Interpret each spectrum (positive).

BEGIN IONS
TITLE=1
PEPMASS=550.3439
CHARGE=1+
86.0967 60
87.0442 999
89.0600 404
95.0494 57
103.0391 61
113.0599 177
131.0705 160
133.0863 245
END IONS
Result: C23H52NO13+; most likely C23H48O13 as [M+NH4]+. No structure assigned. Observed at 4.4 min.
Peak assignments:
  87.0442 = C4H7O2+
  89.0600 = C4H9O2+
  95.0494 = C6H7O+
  103.0391 = C4H7O3+
  113.0599 = C6H9O2+
  131.0705 = C6H11O3+
  133.0863 = C6H13O3+

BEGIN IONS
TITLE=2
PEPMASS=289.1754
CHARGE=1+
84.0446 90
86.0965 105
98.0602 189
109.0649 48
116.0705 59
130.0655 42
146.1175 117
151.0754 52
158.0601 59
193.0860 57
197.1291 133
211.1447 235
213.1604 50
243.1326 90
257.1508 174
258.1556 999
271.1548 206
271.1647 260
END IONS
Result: Ion formula probably C13H25N2O5+. A better scan would help confirm this. Observed at 4.4 min.
Peak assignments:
  84.0446 = C4H6NO+
  86.0965 = C5H12N+
  98.0602 = C5H8NO+ (C8H17NO4 lost)
  109.0649 = C7H9O+ (C6H16N2O4 lost)
  116.0705 = C5H10NO2+ (C8H15NO3 lost)
  130.0655 = C9H8N+ (C4H17NO5 lost)
  146.1175 = C7H16NO2+ (C6H9NO3 lost)
  151.0754 = C9H11O2+ (C4H14N2O3 lost)
  158.0601 = C10H8NO+ (C3H17NO4 lost)
  193.0860 = C11H13O3+ (C2H12N2O2 lost)
  197.1291 = C10H17N2O2+ (C3H8O3 lost)
  211.1447 = C11H19N2O2+ (C2H6O3 lost)
  213.1604 = C11H21N2O2+ (C2H4O3 lost)
  257.1508 = C12H21N2O4+ (CH4O lost)
  271.1647 = C13H23N2O4+ (H2O lost)

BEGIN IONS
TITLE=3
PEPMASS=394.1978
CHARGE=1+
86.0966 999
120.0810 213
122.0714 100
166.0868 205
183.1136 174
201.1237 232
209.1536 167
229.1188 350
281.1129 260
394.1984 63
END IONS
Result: C19H28N3O6+; most likely C19H27N3O6 as [M+H]+. No structure assigned. Observed at 4.4 min.
Peak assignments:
  86.0966 = C5H12N+
  120.0810 = C8H10N+
  122.0714 = C6H8N3+
  166.0868 = C9H12NO2+
  183.1136 = C9H15N2O2+
  201.1237 = C9H17N2O3+ (C10H11NO3 lost)
  209.1536 = C13H21O2+ (C6H7N3O4 lost)
  229.1188 = C10H17N2O4+ (C9H11NO2 lost)
  281.1129 = C13H17N2O5+ (C6H11NO lost)
  394.1984 = C19H28N3O6+ (precursor)
Possible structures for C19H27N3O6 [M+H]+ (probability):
  Ile-Asp-Phe, CCC(C)C(N)C(=O)NC(CC(=O)O)C(=O)NC(Cc1ccccc1)C(=O)O 0.30
  Leu-Asp-Phe, CC(C)CC(N)C(=O)NC(CC(=O)O)C(=O)NC(Cc1ccccc1)C(=O)O 0.12
  other 0.58

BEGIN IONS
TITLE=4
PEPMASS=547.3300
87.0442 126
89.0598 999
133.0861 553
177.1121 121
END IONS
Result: [M+H]+ of C24H50O13, probably dodecaethylene glycol, OCCOCCOCCOCCOCCOCCOCCOCCOCCOCCOCCOCCO. Observed at 4.4 min.
Peak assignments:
  87.0442 = C4H7O2+
  89.0598 = C4H9O2+ (piece *CCOCCO)
  133.0861 = C6H13O3+ (piece *CCOCCOCCO)
  177.1121 = C8H17O4+ (piece *CCOCCOCCOCCO)
Possible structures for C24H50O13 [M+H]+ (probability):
  dodecaethylene glycol, OCCOCCOCCOCCOCCOCCOCCOCCOCCOCCOCCOCCO 0.84
  other 0.16

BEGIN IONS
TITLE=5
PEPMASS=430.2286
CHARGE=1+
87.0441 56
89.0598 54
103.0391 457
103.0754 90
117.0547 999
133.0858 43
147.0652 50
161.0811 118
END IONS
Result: [M+NH4]+ of C17H32O11, probably COC(=O)COCCOCCOCCOCCOCCOCCOCC(=O)O. Observed at 4.4 min.
Peak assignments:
  87.0441 = C4H7O2+
  89.0598 = C4H9O2+
  103.0391 = C4H7O3+
  103.0754 = C5H11O2+
  117.0547 = C5H9O3+ (piece *CCOCC(=O)OC)
  133.0858 = C6H13O3+
  147.0652 = C6H11O4+
  161.0811 = C7H13O4+ (piece *CCOCCOCC(=O)OC)
Possible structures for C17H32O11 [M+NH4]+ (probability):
  COC(=O)COCCOCCOCCOCCOCCOCCOCC(=O)O 0.74
  other 0.26

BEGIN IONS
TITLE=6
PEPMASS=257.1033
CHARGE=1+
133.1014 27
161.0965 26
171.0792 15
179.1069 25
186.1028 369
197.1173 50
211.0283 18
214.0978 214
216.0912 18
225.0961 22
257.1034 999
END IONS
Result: [M+H]+ of C13H12N4O2, probably Lumiflavin, Cc1cc2nc3c(O)nc(=O)nc-3n(C)c2cc1C. Likely class: Pteridines and derivatives. Observed at 4.5 min.
Peak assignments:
  133.1014 = C10H13+ (C3N4O2 lost)
  161.0965 = C11H13O+ (C2N4O lost)
  186.1028 = C11H12N3+ (C2HNO2 lost)
  214.0978 = C12H12N3O+ (HNCO lost)
  257.1034 = C13H13N4O2+ (precursor)
Possible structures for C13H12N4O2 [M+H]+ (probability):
  Lumiflavin, Cc1cc2nc3c(O)nc(=O)nc-3n(C)c2cc1C 0.78
  other 0.22

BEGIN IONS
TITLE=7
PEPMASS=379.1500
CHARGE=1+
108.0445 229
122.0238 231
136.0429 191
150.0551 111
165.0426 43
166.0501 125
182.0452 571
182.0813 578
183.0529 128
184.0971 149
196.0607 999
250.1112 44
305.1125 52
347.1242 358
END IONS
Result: C18H23N2O7+; most likely C18H22N2O7 as [M+H]+. No structure assigned. Observed at 4.5 min.
Peak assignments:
  108.0445 = C6H6NO+
  122.0238 = C6H4NO2+
  150.0551 = C8H8NO2+
  166.0501 = C8H8NO3+
  182.0452 = C8H8NO4+ (C10H15NO3 lost)
  182.0813 = C9H12NO3+ (C9H11NO4 lost)
  183.0529 = C8H9NO4+•
  184.0971 = C9H14NO3+ (C9H9NO4 lost)
  196.0607 = C9H10NO4+ (C9H13NO3 lost)
  305.1125 = C15H17N2O5+ (C3H6O2 lost)
  347.1242 = C17H19N2O6+ (CH4O lost)

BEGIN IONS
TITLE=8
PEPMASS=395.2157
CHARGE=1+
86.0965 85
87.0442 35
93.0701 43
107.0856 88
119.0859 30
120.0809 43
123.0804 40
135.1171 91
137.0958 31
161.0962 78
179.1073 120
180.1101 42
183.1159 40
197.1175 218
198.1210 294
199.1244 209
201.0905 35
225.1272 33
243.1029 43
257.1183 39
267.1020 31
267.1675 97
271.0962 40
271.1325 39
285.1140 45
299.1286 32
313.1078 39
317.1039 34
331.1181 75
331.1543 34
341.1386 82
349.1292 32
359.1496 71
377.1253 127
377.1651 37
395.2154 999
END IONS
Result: Composition C18H32N2NaO6+; not identified further. This ion alone may not settle the call. Observed at 4.5 min.

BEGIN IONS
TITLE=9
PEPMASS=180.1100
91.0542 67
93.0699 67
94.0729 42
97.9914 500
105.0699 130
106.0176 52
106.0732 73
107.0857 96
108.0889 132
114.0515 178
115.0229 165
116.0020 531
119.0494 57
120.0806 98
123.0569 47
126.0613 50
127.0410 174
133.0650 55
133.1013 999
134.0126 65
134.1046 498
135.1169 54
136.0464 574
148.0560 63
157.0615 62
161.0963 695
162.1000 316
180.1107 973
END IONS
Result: Composition C11H15O2+; not identified further. The selected precursor is its M+1 isotope peak. Observed at 4.5 min.

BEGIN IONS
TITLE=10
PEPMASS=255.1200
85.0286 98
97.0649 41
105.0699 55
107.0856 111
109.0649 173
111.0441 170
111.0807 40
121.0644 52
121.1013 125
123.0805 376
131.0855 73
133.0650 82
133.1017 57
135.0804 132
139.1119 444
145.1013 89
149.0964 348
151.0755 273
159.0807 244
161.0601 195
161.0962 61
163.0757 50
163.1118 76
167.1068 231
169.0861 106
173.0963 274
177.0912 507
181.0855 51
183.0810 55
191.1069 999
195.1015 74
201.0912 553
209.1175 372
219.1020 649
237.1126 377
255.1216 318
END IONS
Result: Low-mass fragments fit 145.1013 C11H13+, 139.1119 C9H15O+, 131.0855 C10H11+, 105.0699 C8H9+, 85.0286 C4H5O2+. Formula: undetermined. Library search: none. Observed at 4.5 min.

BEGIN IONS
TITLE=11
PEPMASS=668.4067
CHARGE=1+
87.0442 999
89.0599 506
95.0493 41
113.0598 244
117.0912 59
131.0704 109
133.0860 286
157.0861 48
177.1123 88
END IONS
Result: Low-mass fragments fit 133.0860 C6H13O3+, 131.0704 C6H11O3+, 117.0912 C6H13O2+, 113.0598 C6H9O2+, 89.0599 C4H9O2+, 87.0442 C4H7O2+. Formula: undetermined. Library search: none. Observed at 4.5 min.

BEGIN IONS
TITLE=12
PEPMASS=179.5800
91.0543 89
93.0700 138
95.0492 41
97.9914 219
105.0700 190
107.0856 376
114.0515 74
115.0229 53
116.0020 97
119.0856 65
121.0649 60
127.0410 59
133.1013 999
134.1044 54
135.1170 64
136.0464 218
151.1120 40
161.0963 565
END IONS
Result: Formula: undetermined. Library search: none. Observed at 4.5 min.

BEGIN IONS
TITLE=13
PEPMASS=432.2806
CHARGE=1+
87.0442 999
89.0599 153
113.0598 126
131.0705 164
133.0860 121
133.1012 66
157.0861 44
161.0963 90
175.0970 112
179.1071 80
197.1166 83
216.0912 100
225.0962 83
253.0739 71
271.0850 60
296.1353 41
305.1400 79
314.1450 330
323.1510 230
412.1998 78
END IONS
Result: [M+NH4]+ of C18H38O10; probably Nonaethylene glycol, OCCOCCOCCOCCOCCOCCOCCOCCOCCO or a near isomer. Observed at 4.5 min.
Peak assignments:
  87.0442 = C4H7O2+
  89.0599 = C4H9O2+
  113.0598 = C6H9O2+
  131.0705 = C6H11O3+
  133.0860 = C6H13O3+
  133.1012 = C10H13+
  157.0861 = C8H13O3+
  161.0963 = C11H13O+
  175.0970 = C8H15O4+
  179.1071 = C11H15O2+
  197.1166 = C11H17O3+
  225.0962 = C8H17O7+
Possible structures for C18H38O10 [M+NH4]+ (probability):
  Nonaethylene glycol, OCCOCCOCCOCCOCCOCCOCCOCCOCCO 0.13
  other 0.87

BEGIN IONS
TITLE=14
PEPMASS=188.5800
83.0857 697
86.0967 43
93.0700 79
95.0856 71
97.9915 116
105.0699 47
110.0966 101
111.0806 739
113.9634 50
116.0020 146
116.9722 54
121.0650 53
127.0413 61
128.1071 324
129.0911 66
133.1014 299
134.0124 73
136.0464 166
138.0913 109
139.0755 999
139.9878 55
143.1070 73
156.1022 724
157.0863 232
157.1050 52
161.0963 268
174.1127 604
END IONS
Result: Formula: undetermined. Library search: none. Observed at 4.5 min.

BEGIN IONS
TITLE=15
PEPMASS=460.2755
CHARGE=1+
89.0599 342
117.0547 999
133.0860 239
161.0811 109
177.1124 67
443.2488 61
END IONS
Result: [M+NH4]+ of C19H38O11, probably COC(=O)COCCOCCOCCOCCOCCOCCOCCOCCO. Likely class: Carboxylic acids and derivatives. Observed at 4.6 min.
Peak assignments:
  89.0599 = C4H9O2+ (piece *CCOCCO)
  117.0547 = C5H9O3+
  133.0860 = C6H13O3+ (piece *CCOCCOCCO)
  161.0811 = C7H13O4+
  177.1124 = C8H17O4+ (piece *CCOCCOCCOCCO)
  443.2488 = C19H39O11+ (NH3 lost)
Possible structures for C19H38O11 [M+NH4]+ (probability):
  COC(=O)COCCOCCOCCOCCOCCOCCOCCOCCO 0.74
  O=C(O)CCOCCOCCOCCOCCOCCOCCOCCOCCO 0.05
  other 0.21

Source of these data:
Sample origin: Pseudo-nitzschia galaxiae
Instrument: Q-Exactive
Material: culture dissolved organic matter
Extract: unfiltered
Dataset: Pseudonitzschia Metabolomes
